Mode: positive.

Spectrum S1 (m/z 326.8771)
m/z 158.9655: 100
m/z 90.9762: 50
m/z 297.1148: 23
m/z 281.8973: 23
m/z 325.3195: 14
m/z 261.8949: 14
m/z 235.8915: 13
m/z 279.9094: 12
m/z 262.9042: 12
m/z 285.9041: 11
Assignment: Reads as salt cluster ion (C2H4O4Cl2F3Na3K+). A better scan would help confirm this. Observed at 14.2 min.

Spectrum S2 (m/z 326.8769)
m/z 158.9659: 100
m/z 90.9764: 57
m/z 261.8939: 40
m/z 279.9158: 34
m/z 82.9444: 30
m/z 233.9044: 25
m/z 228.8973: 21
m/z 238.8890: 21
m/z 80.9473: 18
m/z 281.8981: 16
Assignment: Reads as salt cluster ion (C2H4O4Cl2F3Na3K+). A better scan would help confirm this. Observed at 14.2 min.

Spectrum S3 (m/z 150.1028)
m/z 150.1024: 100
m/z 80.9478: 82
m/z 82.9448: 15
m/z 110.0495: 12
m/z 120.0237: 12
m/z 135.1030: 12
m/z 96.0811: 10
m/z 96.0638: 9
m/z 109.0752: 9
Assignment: Tentative composition C8H12N3+. A better scan would help confirm this. Observed at 14.5 min.

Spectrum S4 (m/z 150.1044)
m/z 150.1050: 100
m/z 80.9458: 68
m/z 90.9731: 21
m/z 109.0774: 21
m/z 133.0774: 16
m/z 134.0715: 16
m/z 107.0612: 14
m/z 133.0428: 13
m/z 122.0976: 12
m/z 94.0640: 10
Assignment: Neutral losses: NH3 to 133.0774. Low-mass fragments fit 122.0976 C8H12N+, 109.0774 C6H9N2+. Observed at 14.5 min.

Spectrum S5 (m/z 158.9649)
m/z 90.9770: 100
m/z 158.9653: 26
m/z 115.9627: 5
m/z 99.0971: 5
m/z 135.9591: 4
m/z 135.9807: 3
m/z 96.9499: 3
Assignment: Reads as salt cluster ion (C2H2O4Na3+). A better scan would help confirm this. Observed at 14.4 min.

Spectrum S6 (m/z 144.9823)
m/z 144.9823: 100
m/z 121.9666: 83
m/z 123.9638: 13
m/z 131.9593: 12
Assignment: Likely inorganic or metal-containing ion. Observed at 14.5 min.

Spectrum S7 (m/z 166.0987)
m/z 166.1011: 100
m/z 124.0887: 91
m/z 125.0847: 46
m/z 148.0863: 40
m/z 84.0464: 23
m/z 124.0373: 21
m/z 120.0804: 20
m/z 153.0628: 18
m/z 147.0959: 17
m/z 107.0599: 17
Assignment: Tentative composition C8H12N3O+. A better scan would help confirm this. Observed at 14.2 min.

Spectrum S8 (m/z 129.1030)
m/z 129.1023: 100 precursor
m/z 87.0914: 32 C4H11N2+ loss of C2H2O
m/z 88.0777: 11
m/z 86.0623: 8
m/z 89.0804: 5
m/z 110.0953: 4
Assignment: Ion formula C6H13N2O+; adduct and structure open. A better scan would help confirm this. Observed at 14.6 min.

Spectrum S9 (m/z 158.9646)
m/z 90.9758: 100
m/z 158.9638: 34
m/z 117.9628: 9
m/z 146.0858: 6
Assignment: Reads as salt cluster ion (C2H2O4Na3+). A better scan would help confirm this. Observed at 14.3 min.

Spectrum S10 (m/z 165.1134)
m/z 165.1143: 100 precursor
m/z 124.0871: 38 C6H10N3+ loss of C2H3N
m/z 148.0864: 19 C8H10N3+ loss of NH3
m/z 125.0843: 15
m/z 119.9707: 12
m/z 123.0961: 8
m/z 83.0633: 6
m/z 107.9607: 6
m/z 123.0769: 5
m/z 85.0714: 5
Assignment: Ion formula C8H13N4+; adduct and structure open. A better scan would help confirm this. Observed at 14.2 min.

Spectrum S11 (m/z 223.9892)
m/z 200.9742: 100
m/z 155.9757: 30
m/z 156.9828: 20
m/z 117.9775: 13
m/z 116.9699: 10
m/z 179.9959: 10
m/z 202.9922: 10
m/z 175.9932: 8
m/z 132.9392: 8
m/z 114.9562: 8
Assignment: Likely inorganic or metal-containing ion. Observed at 14.6 min.

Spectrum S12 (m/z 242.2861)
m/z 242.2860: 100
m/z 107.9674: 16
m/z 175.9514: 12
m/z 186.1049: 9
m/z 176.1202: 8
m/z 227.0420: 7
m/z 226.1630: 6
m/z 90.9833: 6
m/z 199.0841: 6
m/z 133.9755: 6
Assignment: Tentative composition C16H36N+. A better scan would help confirm this. Observed at 14.5 min.

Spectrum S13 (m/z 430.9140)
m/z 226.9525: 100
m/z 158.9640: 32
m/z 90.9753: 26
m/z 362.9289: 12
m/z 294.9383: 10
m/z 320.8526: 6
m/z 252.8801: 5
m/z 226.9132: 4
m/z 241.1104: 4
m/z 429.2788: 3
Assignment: Likely inorganic or metal-containing ion. Observed at 14.6 min.

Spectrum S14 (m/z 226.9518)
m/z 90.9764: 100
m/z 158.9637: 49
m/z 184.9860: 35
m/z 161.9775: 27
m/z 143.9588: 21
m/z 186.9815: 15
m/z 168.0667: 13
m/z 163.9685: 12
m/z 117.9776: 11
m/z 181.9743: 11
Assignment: Likely inorganic or metal-containing ion. A better scan would help confirm this. Observed at 14.4 min.

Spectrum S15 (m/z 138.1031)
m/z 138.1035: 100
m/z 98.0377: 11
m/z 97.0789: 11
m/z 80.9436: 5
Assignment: Tentative composition C7H12N3+. A better scan would help confirm this. Observed at 14.2 min.

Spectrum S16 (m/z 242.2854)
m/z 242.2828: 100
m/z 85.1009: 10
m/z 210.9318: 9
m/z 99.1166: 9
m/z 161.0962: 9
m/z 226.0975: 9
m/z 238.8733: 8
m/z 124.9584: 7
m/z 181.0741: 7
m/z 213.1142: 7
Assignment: Tentative composition C16H36N+. Observed at 14.5 min.

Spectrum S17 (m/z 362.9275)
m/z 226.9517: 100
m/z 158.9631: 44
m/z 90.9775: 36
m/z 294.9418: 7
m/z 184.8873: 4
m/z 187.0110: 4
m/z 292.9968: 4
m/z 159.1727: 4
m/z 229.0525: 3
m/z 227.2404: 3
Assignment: Likely inorganic or metal-containing ion. Observed at 14.6 min.

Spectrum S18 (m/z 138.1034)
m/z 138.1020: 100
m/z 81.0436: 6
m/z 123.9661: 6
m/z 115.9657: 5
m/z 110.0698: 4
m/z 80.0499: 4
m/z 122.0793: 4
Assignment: Tentative composition C7H12N3+. A better scan would help confirm this. Observed at 14.1 min.

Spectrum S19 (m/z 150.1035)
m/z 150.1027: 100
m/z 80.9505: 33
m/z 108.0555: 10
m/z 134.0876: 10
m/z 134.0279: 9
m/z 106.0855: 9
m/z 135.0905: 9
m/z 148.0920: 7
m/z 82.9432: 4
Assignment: Tentative composition C8H12N3+. A better scan would help confirm this. Observed at 14.4 min.

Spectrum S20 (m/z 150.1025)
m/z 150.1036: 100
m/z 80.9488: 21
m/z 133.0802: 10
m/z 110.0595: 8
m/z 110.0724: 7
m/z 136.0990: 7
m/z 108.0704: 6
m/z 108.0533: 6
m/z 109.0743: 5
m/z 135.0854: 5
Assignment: Ion formula C8H12N3+; adduct and structure open. A better scan would help confirm this. Observed at 14.4 min.

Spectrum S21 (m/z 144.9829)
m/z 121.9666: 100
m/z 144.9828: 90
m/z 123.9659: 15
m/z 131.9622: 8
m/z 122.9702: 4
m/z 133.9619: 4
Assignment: Likely inorganic or metal-containing ion. A better scan would help confirm this. Observed at 14.5 min.

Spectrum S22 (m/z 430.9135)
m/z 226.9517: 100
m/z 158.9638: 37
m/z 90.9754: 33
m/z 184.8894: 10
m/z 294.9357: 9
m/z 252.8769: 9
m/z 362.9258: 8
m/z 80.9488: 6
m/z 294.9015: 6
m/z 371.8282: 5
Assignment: Likely inorganic or metal-containing ion. Observed at 14.6 min.

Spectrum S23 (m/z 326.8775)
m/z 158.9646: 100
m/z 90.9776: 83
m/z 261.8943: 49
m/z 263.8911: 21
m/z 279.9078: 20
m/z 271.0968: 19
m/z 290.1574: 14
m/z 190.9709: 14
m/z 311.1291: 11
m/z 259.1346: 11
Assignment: Reads as salt cluster ion (C2H4O4Cl2F3Na3K+). A better scan would help confirm this. Observed at 14.2 min.

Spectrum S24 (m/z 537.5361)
m/z 282.2808: 100 C18H36NO+
m/z 537.5362: 61 precursor
m/z 299.3055: 19 C18H39N2O+
m/z 283.2851: 18
m/z 281.2949: 15 C18H37N2+
m/z 300.3124: 4
m/z 426.7969: 3
m/z 282.1909: 2
m/z 284.2921: 2
m/z 489.8037: 2
Assignment: Tentatively N-[2-(hexadecanoylamino)ethyl]hexadecanamide, CCCCCCCCCCCCCCCC(=O)NCCNC(=O)CCCCCCCCCCCCCCC or a related isomer (C34H68N2O2, [M+H]+). Likely class: Fatty Acyls. Observed at 14.2 min.
Structure candidates for C34H68N2O2 [M+H]+, most likely first: N-[2-(hexadecanoylamino)ethyl]hexadecanamide, CCCCCCCCCCCCCCCC(=O)NCCNC(=O)CCCCCCCCCCCCCCC: 68% | none of these: 32%

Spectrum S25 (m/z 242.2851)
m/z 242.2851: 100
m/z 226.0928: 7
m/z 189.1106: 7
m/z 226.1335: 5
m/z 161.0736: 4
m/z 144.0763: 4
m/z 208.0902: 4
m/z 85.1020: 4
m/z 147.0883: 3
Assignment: Tentative composition C16H36N+. Observed at 14.6 min.

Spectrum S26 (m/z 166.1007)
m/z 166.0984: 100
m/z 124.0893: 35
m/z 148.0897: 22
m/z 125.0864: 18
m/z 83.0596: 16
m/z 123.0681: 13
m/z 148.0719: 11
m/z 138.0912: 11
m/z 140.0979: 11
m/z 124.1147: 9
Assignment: Neutral losses: H2O to 148.0897, C2H2O to 124.0893. Observed at 14.5 min.

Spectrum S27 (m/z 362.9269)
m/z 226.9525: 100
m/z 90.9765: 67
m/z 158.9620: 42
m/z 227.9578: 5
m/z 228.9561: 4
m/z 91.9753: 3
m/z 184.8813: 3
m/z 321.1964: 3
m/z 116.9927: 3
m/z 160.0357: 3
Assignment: Likely inorganic or metal-containing ion. Observed at 14.6 min.

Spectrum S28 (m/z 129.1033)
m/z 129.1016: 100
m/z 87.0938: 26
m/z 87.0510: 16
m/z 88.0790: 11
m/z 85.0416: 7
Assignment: Tentative composition C6H13N2O+. A better scan would help confirm this. Observed at 14.5 min.

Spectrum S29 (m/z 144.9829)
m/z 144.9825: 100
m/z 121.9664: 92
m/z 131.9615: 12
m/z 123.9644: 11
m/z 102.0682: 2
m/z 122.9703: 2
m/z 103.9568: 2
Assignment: Likely inorganic or metal-containing ion. A better scan would help confirm this. Observed at 14.5 min.

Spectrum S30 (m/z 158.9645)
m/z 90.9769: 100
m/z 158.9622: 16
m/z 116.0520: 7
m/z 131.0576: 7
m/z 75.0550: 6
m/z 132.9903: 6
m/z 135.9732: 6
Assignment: Reads as salt cluster ion (C2H2O4Na3+). A better scan would help confirm this. Observed at 14.4 min.

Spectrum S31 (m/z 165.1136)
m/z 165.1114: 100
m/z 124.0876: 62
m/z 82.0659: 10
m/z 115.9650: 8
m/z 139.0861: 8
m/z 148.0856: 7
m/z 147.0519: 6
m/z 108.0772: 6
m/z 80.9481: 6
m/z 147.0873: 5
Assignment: Ranked ion formulas (unconfirmed): C8H13N4+, score 0.59. If C8H13N4+: fragment formulas: 124.0876 C6H10N3+, 82.0659 C5H8N+. Observed at 14.2 min.

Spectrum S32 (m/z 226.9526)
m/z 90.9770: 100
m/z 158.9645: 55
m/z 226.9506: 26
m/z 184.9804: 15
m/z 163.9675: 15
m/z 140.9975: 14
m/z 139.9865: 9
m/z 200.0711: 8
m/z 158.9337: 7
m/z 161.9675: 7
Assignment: Likely inorganic or metal-containing ion. Observed at 14.5 min.

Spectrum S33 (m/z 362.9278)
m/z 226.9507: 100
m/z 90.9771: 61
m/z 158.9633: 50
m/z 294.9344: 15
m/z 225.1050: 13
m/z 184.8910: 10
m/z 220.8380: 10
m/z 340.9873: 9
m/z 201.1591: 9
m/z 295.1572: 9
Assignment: Likely inorganic or metal-containing ion. Observed at 14.3 min.

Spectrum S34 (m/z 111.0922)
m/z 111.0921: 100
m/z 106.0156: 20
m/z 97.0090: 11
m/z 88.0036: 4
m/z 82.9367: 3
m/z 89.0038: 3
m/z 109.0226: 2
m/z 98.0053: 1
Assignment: Tentative composition C6H11N2+. A better scan would help confirm this. Observed at 14.6 min.

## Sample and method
Source: Citrus sinensis
Instrument: maXis 4G
Preparation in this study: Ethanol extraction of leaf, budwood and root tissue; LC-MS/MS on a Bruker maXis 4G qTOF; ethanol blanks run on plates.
Material: Leaf
Genotype: rootstock Swingle
Extract: ethanol
Disease rating: 3.5
Strain: Hamlin scion
Setting: orchard grove
Dataset: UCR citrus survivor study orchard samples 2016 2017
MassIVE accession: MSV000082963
